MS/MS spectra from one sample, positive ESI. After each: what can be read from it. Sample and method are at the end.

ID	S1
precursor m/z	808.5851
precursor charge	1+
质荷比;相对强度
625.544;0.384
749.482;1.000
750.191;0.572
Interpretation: Tentative composition C44H84NNaO8P+. This scan alone may not settle the call. Much of the strong signal is not assigned to this ion. Retention time: 20.8 min.

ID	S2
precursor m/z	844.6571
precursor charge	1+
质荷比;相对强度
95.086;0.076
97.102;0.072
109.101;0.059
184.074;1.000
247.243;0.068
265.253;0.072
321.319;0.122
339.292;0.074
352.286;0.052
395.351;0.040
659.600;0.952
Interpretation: By mass alone: 109.101 C8H13+, 97.102 C7H13+, 95.086 C7H11+. Formula: undetermined. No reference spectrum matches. Retention time: 20.8 min.

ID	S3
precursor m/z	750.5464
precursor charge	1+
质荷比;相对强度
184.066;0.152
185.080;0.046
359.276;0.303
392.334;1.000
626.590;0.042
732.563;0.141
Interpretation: A weak lead: PE 38:4, C43H78NO8P, [M+H-H2O]+. This scan alone may not settle the call. (p = 0.69). Retention time: 21.0 min.
Fragment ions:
- 626.590 C42H76NO2+
- 392.334 C28H42N+
- 359.276 C27H35+

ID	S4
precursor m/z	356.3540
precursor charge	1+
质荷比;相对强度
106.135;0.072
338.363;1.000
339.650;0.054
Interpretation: Tentative composition C22H46NO2+. Much of the strong signal is not assigned to this ion. Retention time: 20.2 min.

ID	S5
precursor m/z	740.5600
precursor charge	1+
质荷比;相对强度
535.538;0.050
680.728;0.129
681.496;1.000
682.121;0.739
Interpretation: Tentative composition C40H80NNaO7P+. Much of the strong signal is not assigned to this ion. Retention time: 20.0 min.

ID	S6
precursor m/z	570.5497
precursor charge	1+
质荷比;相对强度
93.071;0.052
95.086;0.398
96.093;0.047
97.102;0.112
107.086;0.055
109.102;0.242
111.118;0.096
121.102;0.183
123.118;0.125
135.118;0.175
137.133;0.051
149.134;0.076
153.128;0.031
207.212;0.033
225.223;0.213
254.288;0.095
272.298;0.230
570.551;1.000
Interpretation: By mass alone: 153.128 C10H17O+, 149.134 C11H17+, 137.133 C10H17+, 135.118 C10H15+, 123.118 C9H15+, 121.102 C9H13+, 111.118 C8H15+, 109.102 C8H13+, 107.086 C8H11+, 97.102 C7H13+, 95.086 C7H11+, 93.071 C7H9+. Formula: undetermined. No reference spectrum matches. Retention time: 20.1 min.

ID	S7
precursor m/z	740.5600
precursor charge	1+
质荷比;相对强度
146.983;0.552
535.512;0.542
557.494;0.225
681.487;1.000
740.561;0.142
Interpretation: A weak lead: PC O-32:1, C40H80NO7P, [M+Na]+. (p = 0.55). Retention time: 20.0 min.
Fragment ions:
- 740.561 precursor
- 681.487 C37H71NaO7P+ (C3H9N lost)
- 535.512 C35H67O3+
- 146.983 C2H5NaO4P+

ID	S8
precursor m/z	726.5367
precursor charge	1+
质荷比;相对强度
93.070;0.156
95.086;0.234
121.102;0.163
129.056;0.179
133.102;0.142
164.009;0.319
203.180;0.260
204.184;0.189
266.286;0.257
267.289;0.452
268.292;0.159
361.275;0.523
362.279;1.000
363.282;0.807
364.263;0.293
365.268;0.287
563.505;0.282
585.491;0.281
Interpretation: Tentative composition C41H75NO7P+. The selected precursor is its M+2 isotope peak. (p = 0.82). Retention time: 20.4 min.

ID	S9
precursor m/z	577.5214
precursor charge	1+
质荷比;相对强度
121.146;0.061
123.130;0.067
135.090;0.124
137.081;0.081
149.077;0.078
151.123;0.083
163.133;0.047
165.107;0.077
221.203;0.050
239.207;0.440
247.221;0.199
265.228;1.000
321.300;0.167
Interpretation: Composition C37H69O4+; not identified further. This scan alone may not settle the call. Much of the strong signal is not assigned to this ion. Retention time: 21.0 min.

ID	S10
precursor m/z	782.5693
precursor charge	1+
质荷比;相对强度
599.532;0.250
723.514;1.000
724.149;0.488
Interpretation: Composition C42H82NNaO8P+; not identified further. This scan alone may not settle the call. Retention time: 20.7 min.

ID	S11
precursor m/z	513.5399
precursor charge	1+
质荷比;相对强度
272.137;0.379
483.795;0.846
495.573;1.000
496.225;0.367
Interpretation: Likely inorganic or metal-containing ion. This scan alone may not settle the call. (p = 0.78). Retention time: 19.9 min.

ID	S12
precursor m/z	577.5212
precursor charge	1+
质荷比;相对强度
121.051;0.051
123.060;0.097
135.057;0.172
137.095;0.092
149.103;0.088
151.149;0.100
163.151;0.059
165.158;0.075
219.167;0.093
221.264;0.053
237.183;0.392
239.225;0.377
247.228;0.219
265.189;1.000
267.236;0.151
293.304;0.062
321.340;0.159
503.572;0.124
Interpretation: Composition C37H69O4+; not identified further. This scan alone may not settle the call. Much of the strong signal is not assigned to this ion. Retention time: 21.2 min.

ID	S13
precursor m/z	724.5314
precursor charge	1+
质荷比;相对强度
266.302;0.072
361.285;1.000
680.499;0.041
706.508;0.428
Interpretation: Tentative composition C41H75NO7P+. This scan alone may not settle the call. Retention time: 20.3 min.

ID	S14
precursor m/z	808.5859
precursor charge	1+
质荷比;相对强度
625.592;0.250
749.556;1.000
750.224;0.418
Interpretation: Composition C44H84NNaO8P+; not identified further. This scan alone may not settle the call. Much of the strong signal is not assigned to this ion. Retention time: 20.9 min.

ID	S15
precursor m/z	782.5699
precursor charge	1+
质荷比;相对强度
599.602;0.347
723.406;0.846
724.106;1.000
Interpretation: Composition C42H82NNaO8P+; not identified further. This scan alone may not settle the call. Much of the strong signal is not assigned to this ion. Retention time: 20.6 min.

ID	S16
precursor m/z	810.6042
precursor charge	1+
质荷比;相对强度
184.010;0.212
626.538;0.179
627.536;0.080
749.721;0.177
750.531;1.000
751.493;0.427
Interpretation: Tentative composition C46H85NO8P+. Much of the strong signal is not assigned to this ion. Retention time: 21.0 min.

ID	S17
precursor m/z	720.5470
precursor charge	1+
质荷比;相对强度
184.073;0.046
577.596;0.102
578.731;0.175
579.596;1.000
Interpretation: Tentative composition C39H77NO8P+. The selected precursor is its M+2 isotope peak. Retention time: 21.2 min.

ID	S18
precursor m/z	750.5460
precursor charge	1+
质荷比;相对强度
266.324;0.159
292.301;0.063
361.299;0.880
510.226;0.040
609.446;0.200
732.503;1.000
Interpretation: Composition C43H77NO7P+; not identified further. This scan alone may not settle the call. Retention time: 20.4 min.

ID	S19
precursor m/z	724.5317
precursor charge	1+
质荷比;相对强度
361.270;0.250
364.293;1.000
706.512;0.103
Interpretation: Composition C41H75NO7P+; not identified further. This scan alone may not settle the call. Much of the strong signal is not assigned to this ion. Retention time: 20.5 min.

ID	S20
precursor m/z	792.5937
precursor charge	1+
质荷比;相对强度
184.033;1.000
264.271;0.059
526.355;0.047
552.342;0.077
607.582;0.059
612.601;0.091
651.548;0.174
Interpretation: Tentative composition C46H83NO7P+. Class: Glycerophospholipids. (p = 0.86). Retention time: 20.0 min.
Fragment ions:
- 264.271 C18H34N+

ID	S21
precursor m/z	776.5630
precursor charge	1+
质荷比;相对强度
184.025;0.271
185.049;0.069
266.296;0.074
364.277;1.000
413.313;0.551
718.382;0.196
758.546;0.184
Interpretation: Tentative composition C45H79NO7P+. This scan alone may not settle the call. Retention time: 21.1 min.

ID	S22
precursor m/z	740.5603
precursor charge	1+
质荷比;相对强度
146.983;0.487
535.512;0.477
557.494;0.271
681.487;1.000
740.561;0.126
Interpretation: A weak lead: PC O-32:1, C40H80NO7P, [M+Na]+. (p = 0.55). Retention time: 20.3 min.
Fragment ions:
- 740.561 precursor
- 681.487 C37H71NaO7P+ (C3H9N lost)
- 557.494 C35H66NaO3+
- 535.512 C35H67O3+
- 146.983 C2H5NaO4P+

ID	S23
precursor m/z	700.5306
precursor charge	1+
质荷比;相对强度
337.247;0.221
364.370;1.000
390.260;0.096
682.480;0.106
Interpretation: Composition C39H75NO7P+; not identified further. This scan alone may not settle the call. Retention time: 20.7 min.

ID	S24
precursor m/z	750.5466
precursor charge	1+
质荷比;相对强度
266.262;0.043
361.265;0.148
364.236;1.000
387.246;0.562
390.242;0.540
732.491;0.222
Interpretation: Composition C43H77NO7P+; not identified further. This scan alone may not settle the call. Retention time: 20.6 min.

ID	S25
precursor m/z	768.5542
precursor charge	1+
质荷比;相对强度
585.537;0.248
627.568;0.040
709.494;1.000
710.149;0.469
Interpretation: Tentative composition C41H80NNaO8P+. This scan alone may not settle the call. Much of the strong signal is not assigned to this ion. Retention time: 19.7 min.

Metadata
Organism: Homo sapiens
Acquired on: LTQ Orbitrap Velos
Preparation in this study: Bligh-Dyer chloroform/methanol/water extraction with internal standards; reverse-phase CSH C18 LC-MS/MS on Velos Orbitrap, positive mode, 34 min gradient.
This injection: strain: HEK293T; material: cells; treatment: viral protein M plasmid; time: 48 h
Title: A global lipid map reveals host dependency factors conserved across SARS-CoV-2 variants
